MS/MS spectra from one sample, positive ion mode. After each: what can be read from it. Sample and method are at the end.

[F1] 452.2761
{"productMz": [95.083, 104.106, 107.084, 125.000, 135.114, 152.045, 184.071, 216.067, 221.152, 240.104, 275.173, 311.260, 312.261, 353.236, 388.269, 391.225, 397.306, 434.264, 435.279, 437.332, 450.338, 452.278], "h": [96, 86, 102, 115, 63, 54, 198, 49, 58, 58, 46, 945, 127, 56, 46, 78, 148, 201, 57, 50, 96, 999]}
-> Composition C21H43NO7P+; not identified further. Eluted at 6.6 min.

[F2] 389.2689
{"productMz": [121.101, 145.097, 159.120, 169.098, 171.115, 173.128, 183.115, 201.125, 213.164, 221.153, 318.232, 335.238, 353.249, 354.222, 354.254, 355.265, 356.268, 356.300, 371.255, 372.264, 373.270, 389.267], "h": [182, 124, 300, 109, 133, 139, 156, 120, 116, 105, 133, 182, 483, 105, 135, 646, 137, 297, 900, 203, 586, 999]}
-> Composition C24H37O4+; not identified further. This scan alone may not settle the call. Eluted at 5.7 min.

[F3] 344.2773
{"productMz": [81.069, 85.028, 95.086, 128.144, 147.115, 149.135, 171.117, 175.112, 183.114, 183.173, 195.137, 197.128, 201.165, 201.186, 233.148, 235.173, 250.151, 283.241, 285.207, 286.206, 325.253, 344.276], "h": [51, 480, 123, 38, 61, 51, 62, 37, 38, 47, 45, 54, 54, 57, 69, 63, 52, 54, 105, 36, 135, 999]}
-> By mass alone: 85.028 C4H5O2+, 81.069 C6H9+. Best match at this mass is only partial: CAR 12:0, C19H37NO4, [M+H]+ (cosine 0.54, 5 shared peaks). Eluted at 5.8 min.

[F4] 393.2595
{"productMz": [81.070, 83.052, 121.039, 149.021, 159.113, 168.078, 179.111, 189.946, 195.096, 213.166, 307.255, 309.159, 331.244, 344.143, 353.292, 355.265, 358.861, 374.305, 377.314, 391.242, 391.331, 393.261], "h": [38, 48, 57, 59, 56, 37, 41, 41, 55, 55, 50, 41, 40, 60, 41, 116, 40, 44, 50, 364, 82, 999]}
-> By mass alone: 159.113 C7H15N2O2+, 81.070 C6H9+. Eluted at 6.7 min.

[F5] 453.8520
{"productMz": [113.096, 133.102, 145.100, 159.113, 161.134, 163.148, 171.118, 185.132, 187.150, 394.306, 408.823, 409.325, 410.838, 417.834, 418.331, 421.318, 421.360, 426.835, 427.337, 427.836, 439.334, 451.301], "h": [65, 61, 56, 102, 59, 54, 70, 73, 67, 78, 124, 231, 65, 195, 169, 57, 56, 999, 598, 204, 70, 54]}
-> By mass alone: 163.148 C12H19+, 145.100 C11H13+, 113.096 C7H13O+. Eluted at 5.6 min.

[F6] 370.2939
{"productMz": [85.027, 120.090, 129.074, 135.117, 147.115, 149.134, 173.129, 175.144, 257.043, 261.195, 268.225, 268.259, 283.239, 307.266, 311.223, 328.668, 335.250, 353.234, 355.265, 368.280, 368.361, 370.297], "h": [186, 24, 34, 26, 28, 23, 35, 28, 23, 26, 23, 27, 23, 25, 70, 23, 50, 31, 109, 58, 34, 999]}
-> By mass alone: 135.117 C10H15+, 85.027 C4H5O2+. Eluted at 6.2 min.

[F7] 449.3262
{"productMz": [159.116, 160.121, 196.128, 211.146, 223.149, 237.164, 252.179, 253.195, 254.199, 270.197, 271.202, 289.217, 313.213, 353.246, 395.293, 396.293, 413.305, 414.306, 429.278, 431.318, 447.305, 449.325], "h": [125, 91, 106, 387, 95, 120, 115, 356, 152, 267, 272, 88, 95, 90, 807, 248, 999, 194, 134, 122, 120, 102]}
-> Composition C27H45O5+; not identified further. This scan alone may not settle the call. Estimated probability 0.96. Eluted at 5.1 min.
Annotated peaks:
- 449.325 precursor
- 413.305 C27H41O3+ (loss of 2 H2O)
- 395.293 C27H39O2+ (loss of 3 H2O)
- 353.246 C24H33O2+ (loss of C3H12O3)
- 270.197 C19H26O+•
- 237.164 C18H21+
- 159.116 C12H15+

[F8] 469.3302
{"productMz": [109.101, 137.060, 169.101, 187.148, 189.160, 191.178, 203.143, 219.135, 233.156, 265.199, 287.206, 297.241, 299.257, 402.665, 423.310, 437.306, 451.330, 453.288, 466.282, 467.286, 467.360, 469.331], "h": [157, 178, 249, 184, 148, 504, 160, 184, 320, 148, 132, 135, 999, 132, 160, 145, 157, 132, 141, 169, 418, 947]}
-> Tentative composition C30H45O4+. Eluted at 6.9 min.

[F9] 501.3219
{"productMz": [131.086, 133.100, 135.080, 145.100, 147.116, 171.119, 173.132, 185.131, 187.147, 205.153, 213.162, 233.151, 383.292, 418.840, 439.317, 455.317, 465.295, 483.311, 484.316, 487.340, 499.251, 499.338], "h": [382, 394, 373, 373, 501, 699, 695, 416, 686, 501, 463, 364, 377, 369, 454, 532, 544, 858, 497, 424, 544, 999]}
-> Tentative composition C30H45O6+. Eluted at 5.2 min.

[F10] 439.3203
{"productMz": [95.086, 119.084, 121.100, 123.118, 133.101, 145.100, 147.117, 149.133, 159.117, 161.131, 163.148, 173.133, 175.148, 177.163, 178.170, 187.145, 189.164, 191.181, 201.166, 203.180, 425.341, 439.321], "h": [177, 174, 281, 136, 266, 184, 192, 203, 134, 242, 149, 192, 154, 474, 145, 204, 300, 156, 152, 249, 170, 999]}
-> Composition C29H43O3+; not identified further. This scan alone may not settle the call. Eluted at 7.2 min.

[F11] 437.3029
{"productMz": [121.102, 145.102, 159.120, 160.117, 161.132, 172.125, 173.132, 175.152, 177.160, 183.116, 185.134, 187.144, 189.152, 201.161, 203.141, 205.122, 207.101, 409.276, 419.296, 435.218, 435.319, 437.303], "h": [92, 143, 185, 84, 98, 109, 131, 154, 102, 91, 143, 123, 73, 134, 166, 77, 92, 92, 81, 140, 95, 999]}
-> Tentative composition C29H41O3+. This scan alone may not settle the call. Eluted at 5.2 min.

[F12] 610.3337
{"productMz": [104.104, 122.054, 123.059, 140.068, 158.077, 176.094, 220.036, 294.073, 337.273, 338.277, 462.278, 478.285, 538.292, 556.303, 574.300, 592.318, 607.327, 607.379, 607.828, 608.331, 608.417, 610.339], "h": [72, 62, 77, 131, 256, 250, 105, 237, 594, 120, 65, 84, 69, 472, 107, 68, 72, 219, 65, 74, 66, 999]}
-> Precursor loses 3 H2O to 556.303. Eluted at 6.8 min.

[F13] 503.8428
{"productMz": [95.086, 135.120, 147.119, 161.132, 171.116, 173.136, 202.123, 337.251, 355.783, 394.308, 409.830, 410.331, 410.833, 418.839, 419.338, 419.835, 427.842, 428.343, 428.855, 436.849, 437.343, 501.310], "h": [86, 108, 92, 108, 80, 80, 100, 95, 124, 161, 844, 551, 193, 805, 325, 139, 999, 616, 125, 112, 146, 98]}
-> By mass alone: 171.116 C13H15+, 161.132 C12H17+, 95.086 C7H11+. Eluted at 5.7 min.

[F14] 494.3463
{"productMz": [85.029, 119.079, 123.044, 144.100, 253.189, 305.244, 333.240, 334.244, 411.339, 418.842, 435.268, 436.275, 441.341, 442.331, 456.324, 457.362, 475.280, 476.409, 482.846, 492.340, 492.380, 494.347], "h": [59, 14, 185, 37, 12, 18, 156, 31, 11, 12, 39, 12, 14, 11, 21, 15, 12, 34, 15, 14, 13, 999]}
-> Tentative composition C28H48NO6+. Estimated probability 0.81. Eluted at 5.8 min.
Annotated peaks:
- 494.347 precursor
- 333.240 C21H33O3+
- 123.044 C7H7O2+
- 85.029 C4H5O2+

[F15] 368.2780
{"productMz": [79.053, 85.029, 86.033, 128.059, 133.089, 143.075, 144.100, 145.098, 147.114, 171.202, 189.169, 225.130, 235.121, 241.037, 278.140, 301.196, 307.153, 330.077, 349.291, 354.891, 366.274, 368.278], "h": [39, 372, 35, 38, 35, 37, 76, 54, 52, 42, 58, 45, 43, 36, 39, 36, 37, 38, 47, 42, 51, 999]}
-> Tentative composition C21H38NO4+. Eluted at 5.8 min.

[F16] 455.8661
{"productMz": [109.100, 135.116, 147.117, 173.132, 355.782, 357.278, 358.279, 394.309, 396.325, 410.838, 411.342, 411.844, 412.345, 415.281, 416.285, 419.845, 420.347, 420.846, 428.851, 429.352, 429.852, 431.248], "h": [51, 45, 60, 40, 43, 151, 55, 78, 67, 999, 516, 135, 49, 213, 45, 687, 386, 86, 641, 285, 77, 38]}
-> Precursor loses 2 H2O to 419.845. By mass alone: 147.117 C11H15+, 109.100 C8H13+. Eluted at 6.4 min.

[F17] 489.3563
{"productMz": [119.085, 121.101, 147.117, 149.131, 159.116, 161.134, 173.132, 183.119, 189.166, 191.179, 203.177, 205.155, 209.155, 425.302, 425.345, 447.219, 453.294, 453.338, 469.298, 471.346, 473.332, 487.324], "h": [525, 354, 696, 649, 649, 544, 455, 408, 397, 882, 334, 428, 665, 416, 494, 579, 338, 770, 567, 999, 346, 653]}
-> Composition C30H49O5+; not identified further. Eluted at 5.5 min.

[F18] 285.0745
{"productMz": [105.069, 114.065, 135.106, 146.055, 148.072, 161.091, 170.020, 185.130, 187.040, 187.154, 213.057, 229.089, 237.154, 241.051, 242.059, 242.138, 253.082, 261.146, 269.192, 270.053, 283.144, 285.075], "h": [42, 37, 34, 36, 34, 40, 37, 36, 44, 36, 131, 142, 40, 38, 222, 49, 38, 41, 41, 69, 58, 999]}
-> Tentative composition C16H13O5+. Eluted at 5.4 min.

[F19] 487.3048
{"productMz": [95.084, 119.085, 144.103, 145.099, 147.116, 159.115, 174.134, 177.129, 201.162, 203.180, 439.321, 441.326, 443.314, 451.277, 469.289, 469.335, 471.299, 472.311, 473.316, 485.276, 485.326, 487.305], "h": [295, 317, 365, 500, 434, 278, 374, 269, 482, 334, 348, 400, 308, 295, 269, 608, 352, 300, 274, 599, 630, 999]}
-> Composition C29H43O6+; not identified further. Some main peaks are unassigned, so the spectrum may be mixed. Eluted at 5.3 min.

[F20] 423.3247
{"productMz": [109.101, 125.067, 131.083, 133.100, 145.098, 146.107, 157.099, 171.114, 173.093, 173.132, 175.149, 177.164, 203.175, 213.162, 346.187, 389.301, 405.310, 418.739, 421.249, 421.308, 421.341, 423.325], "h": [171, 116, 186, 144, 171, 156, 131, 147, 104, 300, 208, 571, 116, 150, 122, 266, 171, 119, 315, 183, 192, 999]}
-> Tentative composition C29H43O2+. Eluted at 6.7 min.

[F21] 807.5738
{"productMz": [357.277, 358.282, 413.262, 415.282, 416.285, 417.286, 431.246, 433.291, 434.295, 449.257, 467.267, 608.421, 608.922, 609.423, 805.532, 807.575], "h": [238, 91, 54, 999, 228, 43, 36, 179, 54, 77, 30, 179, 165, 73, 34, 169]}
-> Composition C48H80NaO8+; not identified further. This scan alone may not settle the call. Estimated probability 0.95. Eluted at 6.4 min.
Annotated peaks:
- 807.575 precursor
- 357.277 C24H37O2+

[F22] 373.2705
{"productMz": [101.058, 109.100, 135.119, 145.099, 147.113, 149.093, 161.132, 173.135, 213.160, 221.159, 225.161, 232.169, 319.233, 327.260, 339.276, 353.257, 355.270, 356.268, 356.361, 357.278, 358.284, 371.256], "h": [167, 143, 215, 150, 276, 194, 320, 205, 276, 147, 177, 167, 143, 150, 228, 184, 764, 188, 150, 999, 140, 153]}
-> By mass alone: 161.132 C12H17+. Eluted at 5.5 min.

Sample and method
Species: Mus musculus
Instrument: Bruker impact HD (Q-TOF)
Preparation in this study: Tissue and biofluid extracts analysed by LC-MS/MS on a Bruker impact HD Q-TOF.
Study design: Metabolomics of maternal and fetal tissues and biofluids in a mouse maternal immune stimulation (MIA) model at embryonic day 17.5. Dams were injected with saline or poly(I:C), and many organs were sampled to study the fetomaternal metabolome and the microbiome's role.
Time: embryonic day 17.5
Material: feces
Treatment: saline (vehicle control)
Data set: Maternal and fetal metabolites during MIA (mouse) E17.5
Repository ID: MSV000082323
